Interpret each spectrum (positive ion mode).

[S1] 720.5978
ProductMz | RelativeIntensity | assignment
81.0313 | 4 | 
117.0925 | 3 | 
125.1384 | 3 | 
137.1078 | 3 | 
169.0919 | 3 | 
170.1189 | 3 | 
199.1693 | 11 | 
200.1761 | 3 | 
215.1780 | 3 | 
227.1991 | 57 | C14H27O2+
228.2029 | 9 | 
255.2311 | 37 | C16H31O2+
256.2339 | 6 | 
283.2617 | 100 | C18H35O2+
284.2664 | 23 | 
309.2779 | 3 | 
311.2904 | 7 | 
312.3044 | 4 | 
426.7147 | 5 | 
469.3078 | 5 | 
717.4679 | 7 | 
720.6050 | 33 | 
Annotation: Likely CCCCCCCCCCCCCCCC(=O)OCCOCCOCCOCCOCCOCCOC(=O)CCCCCCCCCCC or a close isomer (C40H78O9, [M+NH4]+). (p = 0.75). tR 559 s.

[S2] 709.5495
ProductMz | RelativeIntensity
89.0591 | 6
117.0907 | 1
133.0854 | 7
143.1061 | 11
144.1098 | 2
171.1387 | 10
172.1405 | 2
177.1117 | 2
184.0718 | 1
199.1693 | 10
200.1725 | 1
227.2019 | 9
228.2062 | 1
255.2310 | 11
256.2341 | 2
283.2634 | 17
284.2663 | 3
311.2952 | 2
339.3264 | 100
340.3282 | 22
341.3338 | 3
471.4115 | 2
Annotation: By mass alone: 143.1061 C8H15O2+, 133.0854 C6H13O3+, 89.0591 C4H9O2+. Formula: undetermined. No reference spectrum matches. tR 472 s.

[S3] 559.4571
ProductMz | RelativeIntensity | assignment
83.0845 | 1 | 
95.0839 | 1 | 
171.1378 | 27 | C10H19O2+
199.1693 | 11 | 
200.1756 | 2 | 
227.2004 | 100 | C14H27O2+
228.2032 | 13 | 
255.2316 | 12 | C16H31O2+
256.2440 | 1 | 
283.2622 | 34 | C18H35O2+
284.2676 | 3 | 
367.3586 | 1 | 
Annotation: Tentative composition C32H63O7+. (p = 0.51). tR 514 s.
Chance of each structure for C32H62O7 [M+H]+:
- CCCCCCCCCCCC(=O)OCCOCCOCCOCCOC(=O)CCCCCCCCCCC: 0.43
- something else: 0.57

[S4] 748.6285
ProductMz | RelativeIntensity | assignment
99.0396 | 3 | 
117.0897 | 5 | C6H13O2+
124.0836 | 2 | 
199.1691 | 5 | C12H23O2+
227.1997 | 93 | C14H27O2+
228.2049 | 20 | 
255.2313 | 39 | C16H31O2+
256.2342 | 7 | 
283.2628 | 79 | C18H35O2+
284.2635 | 11 | 
291.2127 | 2 | 
309.2764 | 28 | C20H37O2+
310.2820 | 8 | 
311.2952 | 12 | 
312.2896 | 3 | 
469.3107 | 4 | 
551.3990 | 2 | 
566.4283 | 2 | 
577.5345 | 2 | 
746.5186 | 4 | 
746.6108 | 17 | 
748.6285 | 100 | precursor
Annotation: Likely CCCCCCCCCCCCCCCCCC(=O)OCCOCCOCCOCCOCCOCCOC(=O)CCCCCCCCCCC or a close isomer (C42H82O9, [M+NH4]+). (p = 0.71). tR 559 s.

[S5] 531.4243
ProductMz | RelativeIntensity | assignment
83.0821 | 2 | 
85.0998 | 3 | 
95.0855 | 3 | 
127.1093 | 1 | 
135.1116 | 1 | 
155.1418 | 1 | 
163.1152 | 1 | 
171.1370 | 99 | C10H19O2+
172.1413 | 9 | 
199.1688 | 100 | C12H23O2+
200.1716 | 7 | 
213.0238 | 1 | 
227.1998 | 92 | C14H27O2+
228.2049 | 13 | 
255.2313 | 99 | C16H31O2+
256.2346 | 11 | 
257.2387 | 2 | 
311.3036 | 1 | 
345.2087 | 1 | 
529.4023 | 1 | 
Annotation: Tentative composition C30H59O7+. (p = 0.59). tR 484 s.
Chance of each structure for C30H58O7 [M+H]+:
- CCCCCCCCCCCC(=O)OCCOCCOCCOCCOC(=O)CCCCCCCCC: 0.48
- something else: 0.52

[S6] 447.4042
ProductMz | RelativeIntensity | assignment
83.0867 | 3 | 
85.1009 | 15 | C6H13+
89.0588 | 55 | 
90.0620 | 4 | 
97.1006 | 5 | C7H13+
99.1154 | 6 | C7H15+
107.0688 | 7 | C4H11O3+
109.1017 | 2 | 
111.1174 | 3 | 
113.1314 | 3 | 
133.0850 | 32 | 
141.1657 | 4 | 
151.0946 | 9 | 
155.1765 | 4 | 
177.1122 | 10 | 
195.1226 | 40 | C8H19O5+
196.1233 | 5 | 
311.2945 | 100 | 
312.2985 | 18 | 
341.3437 | 4 | 
445.3398 | 2 | 
447.4097 | 14 | 
Annotation: C26H55O5+; most likely C26H54O5 as [M+H]+. No structure assigned. A better scan would help confirm this. (p = 0.83). tR 467 s.
Chance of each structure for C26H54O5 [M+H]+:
- 2-[2-[2-(2-octadecoxyethoxy)ethoxy]ethoxy]ethanol, CCCCCCCCCCCCCCCCCCOCCOCCOCCOCCO: 0.40
- something else: 0.60

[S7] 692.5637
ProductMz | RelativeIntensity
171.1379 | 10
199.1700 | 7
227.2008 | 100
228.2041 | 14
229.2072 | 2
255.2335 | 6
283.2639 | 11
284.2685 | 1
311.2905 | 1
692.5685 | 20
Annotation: Tentative composition C38H78NO9+. A better scan would help confirm this. tR 503 s.

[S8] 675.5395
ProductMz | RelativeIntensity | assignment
85.0997 | 2 | 
95.0841 | 1 | 
227.1999 | 100 | C14H27O2+
228.2033 | 14 | 
255.2311 | 100 | C16H31O2+
256.2349 | 16 | 
257.2384 | 2 | 
Annotation: Tentative composition C38H75O9+. This ion alone may not settle the call. (p = 0.65). tR 528 s.

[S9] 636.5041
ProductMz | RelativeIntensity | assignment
83.0848 | 1 | 
89.0599 | 2 | 
95.0853 | 2 | 
133.0853 | 1 | 
171.1373 | 37 | C10H19O2+
172.1407 | 4 | 
177.1071 | 1 | 
199.1690 | 94 | C12H23O2+
200.1723 | 10 | 
227.2003 | 100 | C14H27O2+
228.2034 | 12 | 
255.2319 | 44 | 
256.2349 | 6 | 
311.2949 | 9 | 
312.2982 | 2 | 
339.3254 | 38 | C22H43O2+
340.3274 | 6 | 
441.2901 | 2 | 
469.3120 | 1 | 
619.4779 | 1 | 
621.4901 | 3 | 
636.5043 | 34 | precursor
Annotation: Tentative composition C34H70NO9+. (p = 0.57). tR 473 s.
Chance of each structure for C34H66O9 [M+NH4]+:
- CCCCCCCCCCCCCC(=O)OCCOCCOCCOCCOCCOCCOC(=O)CCCCCCC (in silico): 0.15
- something else: 0.85

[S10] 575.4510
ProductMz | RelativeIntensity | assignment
85.0995 | 1 | 
95.0834 | 1 | 
171.1378 | 23 | C10H19O2+
172.1399 | 2 | 
199.1686 | 96 | C12H23O2+
200.1720 | 10 | 
227.2000 | 100 | C14H27O2+
228.2034 | 15 | 
229.2072 | 1 | 
255.2314 | 28 | C16H31O2+
256.2332 | 4 | 
339.3270 | 5 | 
Annotation: Likely CCCCCCCCCCCC(=O)OCCOCCOCCOCCOCCOC(=O)CCCCCCCCC or a close isomer (C32H62O8, [M+H]+). (p = 0.71). tR 478 s.
Chance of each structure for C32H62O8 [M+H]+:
- CCCCCCCCCCCC(=O)OCCOCCOCCOCCOCCOC(=O)CCCCCCCCC: 0.71
- something else: 0.29

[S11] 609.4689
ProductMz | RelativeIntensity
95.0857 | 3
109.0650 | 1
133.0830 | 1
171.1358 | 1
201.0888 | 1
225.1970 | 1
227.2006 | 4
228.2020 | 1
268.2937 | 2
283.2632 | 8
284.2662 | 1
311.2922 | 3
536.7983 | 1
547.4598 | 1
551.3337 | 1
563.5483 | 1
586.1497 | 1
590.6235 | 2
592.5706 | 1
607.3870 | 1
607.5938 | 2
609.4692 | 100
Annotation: Tentative composition C34H66NaO7+. This ion alone may not settle the call. tR 543 s.

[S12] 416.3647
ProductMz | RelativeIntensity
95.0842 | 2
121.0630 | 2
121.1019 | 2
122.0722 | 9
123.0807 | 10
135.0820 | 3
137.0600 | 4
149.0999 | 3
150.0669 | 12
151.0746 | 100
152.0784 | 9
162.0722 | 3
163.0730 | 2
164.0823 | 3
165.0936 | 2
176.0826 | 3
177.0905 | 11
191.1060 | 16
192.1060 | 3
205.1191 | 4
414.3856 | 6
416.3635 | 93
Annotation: Candidate ion formulas, none certain: C24H51NO2P+ (65% of fragment height). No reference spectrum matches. tR 533 s.

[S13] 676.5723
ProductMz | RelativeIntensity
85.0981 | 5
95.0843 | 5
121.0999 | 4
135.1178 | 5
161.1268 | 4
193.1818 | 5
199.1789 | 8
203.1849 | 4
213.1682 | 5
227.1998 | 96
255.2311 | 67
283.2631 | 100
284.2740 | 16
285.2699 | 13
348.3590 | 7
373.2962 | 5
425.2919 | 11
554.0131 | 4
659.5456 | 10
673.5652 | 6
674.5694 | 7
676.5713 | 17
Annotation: Candidate ion formulas, none certain: C37H79N3O5P+ (68% of fragment height). Top candidate: [M+H]+ of C37H78N3O5P. Under C37H79N3O5P+: assigned ions: 659.5456 C37H76N2O5P+, 348.3590 C24H46N+, 283.2631 C18H35O2+, 255.2311 C16H31O2+, 227.1998 C14H27O2+, 199.1789 C11H23N2O+, 161.1268 C7H17N2O2+, 121.0999 C9H13+, 95.0843 C7H11+. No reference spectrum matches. tR 563 s.

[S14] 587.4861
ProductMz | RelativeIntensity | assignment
81.0693 | 1 | 
85.0997 | 1 | 
97.1014 | 1 | 
199.1696 | 5 | 
200.1721 | 1 | 
227.1997 | 98 | C14H27O2+
228.2036 | 9 | 
229.2065 | 2 | 
255.2304 | 100 | C16H31O2+
256.2331 | 15 | 
257.2370 | 2 | 
283.2601 | 4 | C18H35O2+
Annotation: Tentative composition C34H67O7+. (p = 0.90). tR 540 s.

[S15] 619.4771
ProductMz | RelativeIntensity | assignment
81.0680 | 1 | 
89.0581 | 3 | 
95.0840 | 2 | 
109.1009 | 1 | 
133.0845 | 2 | 
171.1373 | 100 | C10H19O2+
172.1402 | 7 | 
199.1685 | 86 | C12H23O2+
200.1727 | 9 | 
227.2002 | 88 | C14H27O2+
228.2036 | 13 | 
229.2052 | 1 | 
255.2313 | 97 | C16H31O2+
256.2358 | 14 | 
257.2401 | 1 | 
311.2947 | 1 | 
339.3248 | 62 | C22H43O2+
340.3284 | 12 | 
616.4460 | 2 | 
617.4477 | 2 | 
Annotation: Tentative composition C34H67O9+. This ion alone may not settle the call. (p = 0.55). tR 474 s.

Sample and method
Organism or sample type: Homo sapiens
Mass spectrometer: maXis
Preparation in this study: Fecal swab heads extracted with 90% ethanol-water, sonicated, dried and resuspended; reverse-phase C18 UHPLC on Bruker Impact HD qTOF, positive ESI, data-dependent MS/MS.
Material: feces (swab extract)
Extract: 90% ethanol-water
Title: AMG Veg 500 09222016
Repository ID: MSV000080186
